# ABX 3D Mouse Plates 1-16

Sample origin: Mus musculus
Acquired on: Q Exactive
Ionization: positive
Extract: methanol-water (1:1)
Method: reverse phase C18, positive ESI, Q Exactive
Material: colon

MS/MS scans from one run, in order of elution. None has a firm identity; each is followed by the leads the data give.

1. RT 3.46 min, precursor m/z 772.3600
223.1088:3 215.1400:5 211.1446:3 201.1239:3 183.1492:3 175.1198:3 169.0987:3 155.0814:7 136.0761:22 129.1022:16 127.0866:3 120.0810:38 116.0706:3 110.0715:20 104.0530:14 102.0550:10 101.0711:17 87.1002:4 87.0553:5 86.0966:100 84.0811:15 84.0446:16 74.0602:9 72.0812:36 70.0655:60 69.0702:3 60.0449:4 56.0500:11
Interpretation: Fragments with one fitting formula: 136.0761 C8H10NO+, 120.0810 C8H10N+, 110.0715 C5H8N3+, 102.0550 C4H8NO2+, 101.0711 C4H9N2O+, 86.0966 C5H12N+, 84.0811 C5H10N+, 84.0446 C4H6NO+, 74.0602 C3H8NO+, 72.0812 C4H10N+, 70.0655 C4H8N+, 56.0500 C3H6N+. Often a marker: 136.0761 (tyrosine immonium), 120.0810 (phenylalanine immonium), 110.0715 (histidine immonium); isomers are possible.

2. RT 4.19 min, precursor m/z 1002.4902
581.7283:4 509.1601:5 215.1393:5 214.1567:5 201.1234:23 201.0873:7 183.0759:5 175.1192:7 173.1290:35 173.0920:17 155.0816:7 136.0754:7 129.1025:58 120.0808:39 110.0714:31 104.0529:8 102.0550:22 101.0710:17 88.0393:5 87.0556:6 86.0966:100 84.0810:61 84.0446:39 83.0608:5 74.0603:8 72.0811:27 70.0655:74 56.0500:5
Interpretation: Fragments with one fitting formula: 173.1290 C8H17N2O2+, 173.0920 C7H13N2O3+, 155.0816 C7H11N2O2+, 129.1025 C6H13N2O+, 120.0808 C8H10N+, 110.0714 C5H8N3+, 102.0550 C4H8NO2+, 101.0710 C4H9N2O+, 88.0393 C3H6NO2+, 87.0556 C3H7N2O+, 86.0966 C5H12N+, 84.0810 C5H10N+, 84.0446 C4H6NO+, 83.0608 C4H7N2+, 74.0603 C3H8NO+, 72.0811 C4H10N+, 70.0655 C4H8N+, 56.0500 C3H6N+. Often a marker: 120.0808 (phenylalanine immonium), 110.0714 (histidine immonium), 86.0966 (leucine or isoleucine immonium); isomers are possible.

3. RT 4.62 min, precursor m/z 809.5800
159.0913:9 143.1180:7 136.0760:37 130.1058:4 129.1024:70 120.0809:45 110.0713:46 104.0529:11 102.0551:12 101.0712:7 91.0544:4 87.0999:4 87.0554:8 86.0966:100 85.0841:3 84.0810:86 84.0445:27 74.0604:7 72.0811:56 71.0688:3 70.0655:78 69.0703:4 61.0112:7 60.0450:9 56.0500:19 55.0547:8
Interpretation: Fragments with one fitting formula: 159.0913 C10H11N2+, 143.1180 C7H15N2O+, 136.0760 C8H10NO+, 129.1024 C6H13N2O+, 120.0809 C8H10N+, 110.0713 C5H8N3+, 102.0551 C4H8NO2+, 101.0712 C4H9N2O+, 87.0554 C3H7N2O+, 86.0966 C5H12N+, 84.0810 C5H10N+, 84.0445 C4H6NO+, 74.0604 C3H8NO+, 72.0811 C4H10N+, 70.0655 C4H8N+, 60.0450 C2H6NO+, 56.0500 C3H6N+, 55.0547 C4H7+. Often a marker: 136.0760 (tyrosine immonium), 120.0809 (phenylalanine immonium), 110.0713 (histidine immonium); isomers are possible.

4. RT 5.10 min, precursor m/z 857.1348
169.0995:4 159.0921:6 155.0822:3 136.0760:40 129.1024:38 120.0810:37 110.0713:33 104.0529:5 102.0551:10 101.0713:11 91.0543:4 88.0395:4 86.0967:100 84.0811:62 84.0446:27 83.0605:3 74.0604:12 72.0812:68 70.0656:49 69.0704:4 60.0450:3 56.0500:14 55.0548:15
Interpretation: Fragments with one fitting formula: 159.0921 C10H11N2+, 136.0760 C8H10NO+, 129.1024 C6H13N2O+, 120.0810 C8H10N+, 110.0713 C5H8N3+, 102.0551 C4H8NO2+, 101.0713 C4H9N2O+, 86.0967 C5H12N+, 84.0811 C5H10N+, 84.0446 C4H6NO+, 74.0604 C3H8NO+, 72.0812 C4H10N+, 70.0656 C4H8N+, 56.0500 C3H6N+, 55.0548 C4H7+. Often a marker: 136.0760 (tyrosine immonium), 120.0810 (phenylalanine immonium), 110.0713 (histidine immonium); isomers are possible.

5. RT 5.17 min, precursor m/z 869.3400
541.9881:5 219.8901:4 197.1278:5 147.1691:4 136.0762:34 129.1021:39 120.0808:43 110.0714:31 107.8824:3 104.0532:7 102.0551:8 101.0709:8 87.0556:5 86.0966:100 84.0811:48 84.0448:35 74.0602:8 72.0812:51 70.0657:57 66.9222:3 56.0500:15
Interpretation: Fragments with one fitting formula: 136.0762 C8H10NO+, 120.0808 C8H10N+, 110.0714 C5H8N3+, 102.0551 C4H8NO2+, 101.0709 C4H9N2O+, 86.0966 C5H12N+, 84.0811 C5H10N+, 84.0448 C4H6NO+, 74.0602 C3H8NO+, 72.0812 C4H10N+, 70.0657 C4H8N+, 56.0500 C3H6N+. Often a marker: 136.0762 (tyrosine immonium), 120.0808 (phenylalanine immonium), 110.0714 (histidine immonium); isomers are possible.

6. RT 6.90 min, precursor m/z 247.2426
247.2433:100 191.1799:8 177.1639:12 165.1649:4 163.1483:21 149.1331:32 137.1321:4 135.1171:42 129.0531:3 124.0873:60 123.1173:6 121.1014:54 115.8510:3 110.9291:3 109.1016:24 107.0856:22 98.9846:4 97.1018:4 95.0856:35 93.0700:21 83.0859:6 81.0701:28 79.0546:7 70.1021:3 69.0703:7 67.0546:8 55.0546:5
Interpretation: Composition C18H31+; not identified further.
Peaks:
- 55.0546 C4H7+ loss of C14H24
- 67.0546 C5H7+ loss of C13H24
- 69.0703 C5H9+ loss of C13H22
- 79.0546 C6H7+ loss of C12H24
- 81.0701 C6H9+ loss of C12H22
- 83.0859 C6H11+ loss of C12H20
- 93.0700 C7H9+ loss of C11H22
- 95.0856 C7H11+ loss of C11H20
- 97.1018 C7H13+ loss of C11H18
- 107.0856 C8H11+ loss of C10H20
- 109.1016 C8H13+ loss of C10H18
- 121.1014 C9H13+ loss of C9H18
- 123.1173 C9H15+ loss of C9H16
- 135.1171 C10H15+ loss of C8H16
- 137.1321 C10H17+ loss of C8H14
- 149.1331 C11H17+ loss of C7H14
- 163.1483 C12H19+ loss of C6H12
- 165.1649 C12H21+ loss of C6H10
- 177.1639 C13H21+ loss of C5H10
- 191.1799 C14H23+ loss of C4H8
- 247.2433 C18H31+ precursor

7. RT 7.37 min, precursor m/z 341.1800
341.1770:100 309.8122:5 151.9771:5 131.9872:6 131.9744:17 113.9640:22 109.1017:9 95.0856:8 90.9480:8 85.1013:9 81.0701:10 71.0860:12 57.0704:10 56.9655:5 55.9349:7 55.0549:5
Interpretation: Fragments with one fitting formula: 109.1017 C8H13+, 95.0856 C7H11+, 85.1013 C6H13+, 81.0701 C6H9+, 71.0860 C5H11+, 57.0704 C4H9+, 55.0549 C4H7+.
